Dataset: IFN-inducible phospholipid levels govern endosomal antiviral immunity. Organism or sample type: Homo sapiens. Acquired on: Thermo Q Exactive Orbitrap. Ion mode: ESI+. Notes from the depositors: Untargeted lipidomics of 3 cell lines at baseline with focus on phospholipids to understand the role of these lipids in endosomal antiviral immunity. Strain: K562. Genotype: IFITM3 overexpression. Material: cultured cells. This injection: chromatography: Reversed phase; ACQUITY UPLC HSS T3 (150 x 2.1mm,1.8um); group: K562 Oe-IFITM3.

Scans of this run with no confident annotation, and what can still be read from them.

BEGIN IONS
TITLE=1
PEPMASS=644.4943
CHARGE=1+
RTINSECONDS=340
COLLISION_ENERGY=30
57.0708 13 C4H9+
71.0862 16 C5H11+
85.1017 12 C6H13+
89.0603 100 C4H9O2+
92.0750 13
92.0797 12
117.8914 10
133.0863 50 C6H13O3+
177.1134 14 C8H17O4+
256.8866 11
572.2932 11
END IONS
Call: Tentatively CCCCCCCCCCCCOCCOCCOCCOCCOCCOCCOCCOCCOCCOCCO or a related isomer (C32H66O11, [M+NH4]+).
Chance of each structure for C32H66O11 [M+NH4]+: CCCCCCCCCCCCOCCOCCOCCOCCOCCOCCOCCOCCOCCOCCO: 0.50; none of these: 0.50

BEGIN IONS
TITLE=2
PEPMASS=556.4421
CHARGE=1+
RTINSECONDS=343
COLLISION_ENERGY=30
58.9400 5
89.0603 100 C4H9O2+
133.0861 51 C6H13O3+
177.1127 11 C8H17O4+
218.9127 8
276.1556 8
348.8033 7
354.3083 8
END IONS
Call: [M+NH4]+ of C28H58O9; probably Octaethylene glycol monododecyl ether, CCCCCCCCCCCCOCCOCCOCCOCCOCCOCCOCCOCCO or a near isomer. Likely class: Organooxygen compounds.
Chance of each structure for C28H58O9 [M+NH4]+: Octaethylene glycol monododecyl ether, CCCCCCCCCCCCOCCOCCOCCOCCOCCOCCOCCOCCO: 0.75; none of these: 0.25

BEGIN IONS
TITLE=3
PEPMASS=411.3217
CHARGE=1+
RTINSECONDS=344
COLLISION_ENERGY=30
57.0707 16 C4H9+
59.0613 100 C2H7N2+
65.9491 16
71.0863 43 C5H11+
85.1021 40 C6H13+
89.0603 56
92.0783 18
110.0549 17
121.0648 41 C8H9O+
133.0855 20
161.8707 16
271.1538 25
291.2310 19
322.3112 16 C21H40NO+ loss of C2H3NO3
END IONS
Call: Tentative composition C23H43N2O4+. Another ion of the same compound would help confirm this.

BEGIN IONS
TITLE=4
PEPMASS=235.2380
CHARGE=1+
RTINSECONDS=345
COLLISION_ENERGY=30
118.1229 100 C6H16NO+ loss of C6H15NO
119.1263 8
132.1384 12 C7H18NO+ loss of C5H13NO
END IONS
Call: Tentative composition C12H31N2O2+. This spectrum alone may not be enough to confirm it.

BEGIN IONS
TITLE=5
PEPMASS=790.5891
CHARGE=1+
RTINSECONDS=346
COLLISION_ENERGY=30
89.0605 100 C4H9O2+
95.0852 23 C7H11+
97.0624 23
114.0175 23
133.0856 37 C6H13O3+
163.9993 22
313.1234 23
625.6783 30
699.1363 29
END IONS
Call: Tentative composition C39H84NO14+. This scan alone may not settle the call.

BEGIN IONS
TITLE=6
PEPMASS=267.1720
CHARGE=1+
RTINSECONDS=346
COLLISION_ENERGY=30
57.0709 12 C4H9+
95.0595 10
95.0860 15 C7H11+ loss of C5H17O4P
98.9846 100 H4O4P+ loss of C12H24
102.1282 13
104.9928 65
109.1015 13 C8H13+ loss of C4H15O4P
123.1170 11 C9H15+ loss of C3H13O4P
132.1382 27
133.1418 21
251.2001 11
END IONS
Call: Tentatively Tributyl phosphate, CCCCOP(=O)(OCCCC)OCCCC (C12H27O4P, [M+H]+). Likely class: Organic phosphoric acids and derivatives.
Chance of each structure for C12H27O4P [M+H]+: Tributyl phosphate, CCCCOP(=O)(OCCCC)OCCCC: 0.63; Triisobutyl phosphate, CC(C)COP(=O)(OCC(C)C)OCC(C)C: 0.06; none of these: 0.31

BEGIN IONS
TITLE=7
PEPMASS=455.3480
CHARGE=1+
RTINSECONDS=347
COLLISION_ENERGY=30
57.0708 6 C4H9+
59.0613 100 C2H7N2+
71.0863 11 C5H11+
85.1018 9 C6H13+
88.1128 5 C5H14N+
89.0602 25
117.1581 5
121.0650 17 C8H9O+
133.0859 22
165.0906 13
186.9821 5
247.2068 5 C17H27O+
291.2305 5
315.1798 14
END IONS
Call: Tentative composition C25H47N2O5+. Another ion of the same compound would help confirm this.

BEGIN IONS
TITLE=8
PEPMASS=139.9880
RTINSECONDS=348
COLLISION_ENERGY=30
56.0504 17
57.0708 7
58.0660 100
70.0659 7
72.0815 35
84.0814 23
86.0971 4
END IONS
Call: No formula scored well. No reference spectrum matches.
